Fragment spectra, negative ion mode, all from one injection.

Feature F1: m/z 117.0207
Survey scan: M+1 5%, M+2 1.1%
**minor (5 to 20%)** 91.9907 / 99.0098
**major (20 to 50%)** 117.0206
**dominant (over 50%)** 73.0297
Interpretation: Ion formula C5HN4-; adduct and structure open. This ion alone may not settle the call. Elutes at 9.1 min. CE 53.

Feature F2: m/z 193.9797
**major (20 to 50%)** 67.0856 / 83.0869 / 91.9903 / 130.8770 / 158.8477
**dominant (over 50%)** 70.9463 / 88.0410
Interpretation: Reads as inorganic or metal-containing ion. A better scan would help confirm this. Confidence 0.78. Elutes at 9.2 min. CE 53.

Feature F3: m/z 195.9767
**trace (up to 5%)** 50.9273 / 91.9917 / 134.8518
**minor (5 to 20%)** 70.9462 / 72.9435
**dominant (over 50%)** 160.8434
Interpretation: Reads as inorganic or metal-containing ion. A better scan would help confirm this. Confidence 0.74. The spectrum may be mixed. Elutes at 9.2 min. CE 53.

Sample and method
Source: Mus musculus
Acquired on: Thermo Q Exactive Orbitrap
Sample metadata: material: duodenum intestinal content; treatment: vehicle (saline); time: 4 h after injection; chromatography: HILIC; Merck SeQuant ZIC-HILIC (150 x 2.1 mm, 5 µm); sample source: Intestinal content; treatment group: Vehicle
Project: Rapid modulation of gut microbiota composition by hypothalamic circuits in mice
